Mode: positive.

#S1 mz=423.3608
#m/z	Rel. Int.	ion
320.2957	100	C21H38NO+
423.3596	23	precursor
321.2978	19
406.1977	12
388.1794	4
407.1960	3
-> Best ion formula, uncertain: C25H47N2O3+. A better scan would help confirm this. Estimated probability 0.72. Retention 338 s.
Structure candidates for C25H46N2O3 [M+H]+, most likely first: CCCCCC=CCC=CCCCCCCCC(=O)NCCC[N+](C)(C)CC(=O)[O-] (0.28); none of these (0.72)

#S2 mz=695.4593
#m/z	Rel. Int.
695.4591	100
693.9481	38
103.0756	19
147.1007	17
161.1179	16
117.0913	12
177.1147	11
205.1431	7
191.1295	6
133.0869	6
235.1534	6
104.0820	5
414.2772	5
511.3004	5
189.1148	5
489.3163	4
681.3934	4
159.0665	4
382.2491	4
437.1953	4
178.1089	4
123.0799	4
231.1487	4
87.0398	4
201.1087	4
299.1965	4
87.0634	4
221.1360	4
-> By mass alone: 104.0820 C3H10N3O+. Retention 312 s.

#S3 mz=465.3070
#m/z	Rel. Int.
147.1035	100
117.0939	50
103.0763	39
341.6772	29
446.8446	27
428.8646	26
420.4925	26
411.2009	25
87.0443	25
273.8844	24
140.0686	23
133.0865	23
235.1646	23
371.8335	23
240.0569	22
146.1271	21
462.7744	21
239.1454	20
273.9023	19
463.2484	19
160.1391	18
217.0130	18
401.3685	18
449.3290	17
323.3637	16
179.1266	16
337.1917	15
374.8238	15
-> By mass alone: 146.1271 C6H16N3O+, 87.0443 C4H7O2+. Retention 322 s.

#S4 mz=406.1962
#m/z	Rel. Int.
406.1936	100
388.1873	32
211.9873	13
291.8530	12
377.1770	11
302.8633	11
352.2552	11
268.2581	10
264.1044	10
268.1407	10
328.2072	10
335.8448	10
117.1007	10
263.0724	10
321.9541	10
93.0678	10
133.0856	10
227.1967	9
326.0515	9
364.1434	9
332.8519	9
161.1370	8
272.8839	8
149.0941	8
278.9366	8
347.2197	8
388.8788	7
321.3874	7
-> Mass differences fit H2O to 388.1873. By mass alone: 117.1007 C5H13N2O+. Retention 341 s.

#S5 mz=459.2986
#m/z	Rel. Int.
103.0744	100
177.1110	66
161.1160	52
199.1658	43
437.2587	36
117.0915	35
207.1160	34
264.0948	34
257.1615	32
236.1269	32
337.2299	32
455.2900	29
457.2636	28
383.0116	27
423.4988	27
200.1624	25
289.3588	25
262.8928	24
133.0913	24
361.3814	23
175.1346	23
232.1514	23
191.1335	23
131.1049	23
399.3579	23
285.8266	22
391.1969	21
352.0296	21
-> Best ion formula, uncertain: C22H44NaO8+. Another ion of the same compound would help confirm this. Retention 339 s.

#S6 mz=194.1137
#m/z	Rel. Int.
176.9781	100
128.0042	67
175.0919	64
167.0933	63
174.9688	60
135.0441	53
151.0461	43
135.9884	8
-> Likely inorganic or metal-containing ion. A better scan would help confirm this. Estimated probability 0.78. Retention 345 s.

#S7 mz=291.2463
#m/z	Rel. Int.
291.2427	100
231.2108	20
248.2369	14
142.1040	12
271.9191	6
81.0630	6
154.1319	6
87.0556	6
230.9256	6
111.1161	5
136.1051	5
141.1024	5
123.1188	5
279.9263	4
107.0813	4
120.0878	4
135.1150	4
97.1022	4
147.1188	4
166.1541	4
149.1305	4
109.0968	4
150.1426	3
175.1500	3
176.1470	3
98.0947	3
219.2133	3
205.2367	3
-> By mass alone: 123.1188 C9H15+, 97.1022 C7H13+, 87.0556 C3H7N2O+. Retention 341 s.

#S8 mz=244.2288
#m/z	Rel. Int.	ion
244.2278	100	precursor
227.2010	14	C14H27O2+ (loss of NH3)
212.9193	10
205.1763	5
226.2148	5	C14H28NO+ (loss of H2O)
81.9880	3
184.1826	2
-> [M+H]+ of C14H29NO2; a weak lead is N-lauroylethanolamine, CCCCCCCCCCCC(=O)NCCO or something close to it. A better scan would help confirm this. Estimated probability 0.67. Retention 320 s.
Structure candidates for C14H29NO2 [M+H]+, most likely first: N-lauroylethanolamine, CCCCCCCCCCCC(=O)NCCO (0.67); none of these (0.33)

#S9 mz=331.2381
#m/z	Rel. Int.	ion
271.2071	100	C19H27O+ (loss of CH4N2O)
272.2122	27
232.1320	8	C14H18NO2+ (loss of C6H13N)
295.9050	7
227.1996	6	C14H27O2+
314.2134	6	C20H28NO2+ (loss of NH3)
273.2305	6	C18H29N2+ (loss of C2H2O2)
272.0242	6
263.8668	6
100.9812	6
232.0110	5
167.0385	5
271.1637	5
329.3607	4
189.0969	4
272.9626	3
270.9101	2
-> Best ion formula, uncertain: C20H31N2O2+. Estimated probability 0.55. Retention 341 s.

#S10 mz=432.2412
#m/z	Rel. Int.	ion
119.0854	100	C9H11+
415.2126	92	C24H31O6+ (loss of NH3)
367.1523	25
135.0828	22
103.0744	14	C5H11O2+
133.0818	13
129.0537	13	C6H9O3+
416.2117	11	C23H30NO6+ (loss of CH4)
175.0438	10
281.1327	10
120.0912	10
178.1171	8
417.2410	7
393.2288	7	C22H33O6+ (loss of C2HN)
134.0490	7
87.0446	7	C4H7O2+
375.1633	7
356.2052	6	C18H30NO6+ (loss of C6H4)
85.0970	6
118.0909	6
270.1375	6
248.1224	6
247.1002	5
207.1404	5	C13H19O2+
259.0666	5
189.0438	5
233.0797	5	C13H13O4+
370.9044	5
-> Best ion formula, uncertain: C24H34NO6+. Estimated probability 0.55. Retention 311 s.

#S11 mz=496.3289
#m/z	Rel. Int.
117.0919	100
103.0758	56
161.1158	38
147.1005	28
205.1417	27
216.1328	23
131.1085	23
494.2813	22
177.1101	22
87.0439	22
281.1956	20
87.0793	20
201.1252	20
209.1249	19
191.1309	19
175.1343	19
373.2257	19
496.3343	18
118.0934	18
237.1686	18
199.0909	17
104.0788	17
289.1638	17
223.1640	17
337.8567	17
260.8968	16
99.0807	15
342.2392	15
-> By mass alone: 131.1085 C7H15O2+, 87.0439 C4H7O2+. Retention 320 s.

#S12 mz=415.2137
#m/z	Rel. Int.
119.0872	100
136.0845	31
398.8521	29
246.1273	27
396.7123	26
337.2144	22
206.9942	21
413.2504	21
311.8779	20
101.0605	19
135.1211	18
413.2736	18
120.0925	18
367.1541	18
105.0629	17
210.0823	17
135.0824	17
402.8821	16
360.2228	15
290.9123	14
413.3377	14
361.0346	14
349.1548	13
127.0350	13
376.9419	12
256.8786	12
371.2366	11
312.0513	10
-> Best ion formula, uncertain: C24H31O6+. A better scan would help confirm this. Some main peaks are unassigned, so the spectrum may be mixed. Retention 313 s.

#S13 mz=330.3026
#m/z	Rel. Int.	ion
294.2767	100	C19H36NO+ (loss of 2 H2O)
295.2822	31
264.2675	25	C18H34N+ (loss of CH6O3)
312.2942	24
313.2982	13
292.2718	12
308.9148	12
276.2669	12	C19H34N+ (loss of 3 H2O)
330.3018	11	precursor
211.2053	10	C14H27O+
257.1607	10
238.8940	9
265.2869	9
295.9335	8
243.0659	8
123.1181	7	C9H15+
262.2548	7	C18H32N+ (loss of CH8O3)
226.2538	7	C15H32N+
282.1762	6
293.2740	6
137.1322	6	C10H17+
314.2097	6
96.0888	6
277.2633	5
299.0779	5
313.2098	5
265.2540	5	C18H33O+ (loss of CH7NO2)
276.8835	5
-> Ion C19H40NO3+, likely [M+H]+ of C19H39NO3; structure open. Estimated probability 0.89. Retention 305 s.

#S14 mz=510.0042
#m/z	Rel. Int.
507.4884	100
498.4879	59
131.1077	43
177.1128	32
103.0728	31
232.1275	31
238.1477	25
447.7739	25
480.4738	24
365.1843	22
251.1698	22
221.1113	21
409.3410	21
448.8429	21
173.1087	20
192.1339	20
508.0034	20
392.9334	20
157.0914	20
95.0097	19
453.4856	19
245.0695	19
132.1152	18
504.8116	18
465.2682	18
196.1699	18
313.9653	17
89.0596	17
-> By mass alone: 132.1152 C5H14N3O+, 89.0596 C4H9O2+. Retention 309 s.

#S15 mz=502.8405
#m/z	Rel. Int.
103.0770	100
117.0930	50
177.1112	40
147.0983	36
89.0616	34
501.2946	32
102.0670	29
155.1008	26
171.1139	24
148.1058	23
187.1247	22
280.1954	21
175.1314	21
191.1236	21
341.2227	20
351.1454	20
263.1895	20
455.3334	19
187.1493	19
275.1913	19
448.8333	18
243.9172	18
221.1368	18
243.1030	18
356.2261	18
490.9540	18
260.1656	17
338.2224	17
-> By mass alone: 117.0930 C6H13O2+, 89.0616 C4H9O2+. Retention 337 s.

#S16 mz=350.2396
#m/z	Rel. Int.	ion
140.0384	100	C3H10NO3S+
350.2376	60	precursor
268.2604	10
331.2218	7
339.8887	6
251.9063	6
231.1202	6
142.0274	5
122.0279	5	C3H8NO2S+
329.8905	5
129.0969	5
113.0869	5
141.0444	5
300.9002	4
101.0569	4
320.8972	4
259.2023	4
206.1485	4
301.9204	4
207.0538	4
341.4073	4
313.0569	3
217.1988	3
331.3963	3
276.8922	2
-> [M+H]+ of C17H35NO4S; a weak lead is 2-[methyl(tetradecanoyl)amino]ethanesulfonic acid, CCCCCCCCCCCCCC(=O)N(C)CCS(=O)(=O)O or something close to it. Likely class: Fatty Acyls. A better scan would help confirm this. Estimated probability 0.63. Retention 338 s.
Structure candidates for C17H35NO4S [M+H]+, most likely first: 2-[methyl(tetradecanoyl)amino]ethanesulfonic acid, CCCCCCCCCCCCCC(=O)N(C)CCS(=O)(=O)O (0.63); none of these (0.37)

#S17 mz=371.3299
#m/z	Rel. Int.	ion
268.2637	100	C17H34NO+
371.3271	33	precursor
269.2674	14
-> Best ion formula, uncertain: C21H43N2O3+. Estimated probability 0.77. Retention 315 s.

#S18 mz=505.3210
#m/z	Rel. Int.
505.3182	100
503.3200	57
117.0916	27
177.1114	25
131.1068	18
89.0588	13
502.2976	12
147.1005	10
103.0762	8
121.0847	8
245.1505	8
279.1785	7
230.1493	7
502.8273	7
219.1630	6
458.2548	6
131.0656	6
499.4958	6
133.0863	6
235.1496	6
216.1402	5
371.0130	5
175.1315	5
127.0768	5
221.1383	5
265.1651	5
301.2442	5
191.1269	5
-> By mass alone: 121.0847 C5H13O3+, 89.0588 C4H9O2+. Retention 337 s.

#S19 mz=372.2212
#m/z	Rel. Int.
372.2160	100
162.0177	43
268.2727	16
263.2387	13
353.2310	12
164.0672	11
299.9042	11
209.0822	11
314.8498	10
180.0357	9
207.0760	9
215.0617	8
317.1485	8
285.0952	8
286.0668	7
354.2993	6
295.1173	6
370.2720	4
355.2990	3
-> Ion formula C17H35NNaO4S+; adduct and structure open. Another ion of the same compound would help confirm this. Retention 340 s.

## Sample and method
Source: Homo sapiens
Mass spectrometer: maXis
This injection: clinical group: healthy; extract: ethanol-water 1:1; material: facial skin swab; method: C18 reverse phase, ESI positive, maXis
Project: Shiseido skin samples
